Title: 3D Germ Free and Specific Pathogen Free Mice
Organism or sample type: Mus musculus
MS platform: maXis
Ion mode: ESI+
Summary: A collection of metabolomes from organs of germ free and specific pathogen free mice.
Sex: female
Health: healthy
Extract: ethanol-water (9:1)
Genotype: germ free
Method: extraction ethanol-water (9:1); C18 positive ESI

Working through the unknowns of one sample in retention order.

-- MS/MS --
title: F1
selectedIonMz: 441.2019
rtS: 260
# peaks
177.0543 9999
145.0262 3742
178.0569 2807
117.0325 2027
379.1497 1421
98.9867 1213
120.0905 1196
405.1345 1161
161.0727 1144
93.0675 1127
Composition C24H29N2O6+; not identified further. This scan alone may not settle the call.

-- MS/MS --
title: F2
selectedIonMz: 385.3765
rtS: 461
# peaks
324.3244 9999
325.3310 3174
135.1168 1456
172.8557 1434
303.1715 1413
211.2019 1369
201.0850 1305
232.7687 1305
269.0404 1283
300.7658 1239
Tentative composition C23H49N2O2+. This scan alone may not settle the call. Some main peaks are unassigned, so the spectrum may be mixed.

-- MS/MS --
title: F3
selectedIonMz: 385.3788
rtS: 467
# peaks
324.3273 9999 "C21H42NO+ (loss of C2H7NO)"
325.3218 1255 "C20H41N2O+ (loss of C3H8O)"
157.1139 1037
385.3763 996 "C23H49N2O2+ (precursor)"
326.3333 969
97.0992 914
325.2744 832
184.9896 818
367.3640 764
293.8458 709
Tentative composition C23H49N2O2+.

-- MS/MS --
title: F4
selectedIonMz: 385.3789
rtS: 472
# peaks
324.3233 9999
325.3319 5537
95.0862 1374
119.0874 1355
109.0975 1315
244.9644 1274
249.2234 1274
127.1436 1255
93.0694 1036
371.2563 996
Tentative composition C23H49N2O2+. This scan alone may not settle the call.

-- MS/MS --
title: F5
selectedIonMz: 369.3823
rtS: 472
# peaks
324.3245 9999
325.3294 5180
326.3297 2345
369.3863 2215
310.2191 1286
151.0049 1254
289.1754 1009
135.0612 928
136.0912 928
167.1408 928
Tentative composition C23H49N2O+.

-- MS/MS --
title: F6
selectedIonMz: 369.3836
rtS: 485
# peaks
324.3253 9999 "C21H42NO+ (loss of C2H7N)"
325.3306 2489
86.0980 800
105.0741 745
133.1010 733 "C10H13+"
184.1928 733
267.2761 722
85.0994 700
119.0875 666
287.0297 666
Likely formula C23H48N2O ([M+H]+, ion C23H49N2O+). Class: Fatty Acyls.
Structure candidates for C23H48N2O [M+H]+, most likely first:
Stearamidopropyl dimethylamine, CCCCCCCCCCCCCCCCCC(=O)NCCCN(C)C, p=50%
N-[3-(dimethylamino)propyl]-16-methylheptadecanamide, CC(C)CCCCCCCCCCCCCCC(=O)NCCCN(C)C, p=15%
other, p=35%

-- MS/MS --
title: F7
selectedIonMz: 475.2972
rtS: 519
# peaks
251.0468 9999 "C12H12O4P+"
307.1081 7402 "C16H20O4P+"
363.1698 4231 "C20H28O4P+"
252.0473 1815
375.2010 1108
308.1132 1046
473.3307 969
218.1219 954
251.8353 939
364.1848 923
Tentative composition C28H44O4P+.
Structure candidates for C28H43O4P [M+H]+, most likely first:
bis(4-tert-butylphenyl) 2-ethylhexyl phosphate, CCCCC(CC)COP(=O)(Oc1ccc(C(C)(C)C)cc1)Oc1ccc(C(C)(C)C)cc1, p=20%
CC(C)(C)CC(C)(C)c1ccc(OP(=O)(O)Oc2ccc(C(C)(C)CC(C)(C)C)cc2)cc1, p=17%
bis(2,4-ditert-butylphenyl) hydrogen phosphate, CC(C)(C)c1ccc(OP(=O)(O)Oc2ccc(C(C)(C)C)cc2C(C)(C)C)c(C(C)(C)C)c1, p=8%
bis(4-octylphenyl) hydrogen phosphate, CCCCCCCCc1ccc(OP(=O)(O)Oc2ccc(CCCCCCCC)cc2)cc1, p=4%
other, p=51%

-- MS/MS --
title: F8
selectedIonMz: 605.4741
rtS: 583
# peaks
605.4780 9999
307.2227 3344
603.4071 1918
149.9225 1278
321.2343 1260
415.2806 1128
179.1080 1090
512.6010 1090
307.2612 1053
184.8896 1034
Unassigned.

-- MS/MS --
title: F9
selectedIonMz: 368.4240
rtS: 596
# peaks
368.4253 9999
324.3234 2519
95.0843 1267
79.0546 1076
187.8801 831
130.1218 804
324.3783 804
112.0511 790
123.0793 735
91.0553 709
Tentative composition C25H54N+. This scan alone may not settle the call.

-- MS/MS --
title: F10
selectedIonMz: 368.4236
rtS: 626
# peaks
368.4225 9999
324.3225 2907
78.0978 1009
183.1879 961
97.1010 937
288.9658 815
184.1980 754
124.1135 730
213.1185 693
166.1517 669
Tentative composition C25H54N+. This scan alone may not settle the call.

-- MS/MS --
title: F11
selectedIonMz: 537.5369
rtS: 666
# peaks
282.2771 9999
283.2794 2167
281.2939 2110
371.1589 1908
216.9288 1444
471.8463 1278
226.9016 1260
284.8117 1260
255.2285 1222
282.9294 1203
Tentative composition C34H69N2O2+. This scan alone may not settle the call. Some main peaks are unassigned, so the spectrum may be mixed.

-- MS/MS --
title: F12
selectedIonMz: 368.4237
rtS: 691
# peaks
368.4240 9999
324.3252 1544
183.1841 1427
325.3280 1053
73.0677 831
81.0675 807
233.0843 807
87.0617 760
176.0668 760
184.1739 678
Tentative composition C25H54N+. This scan alone may not settle the call.
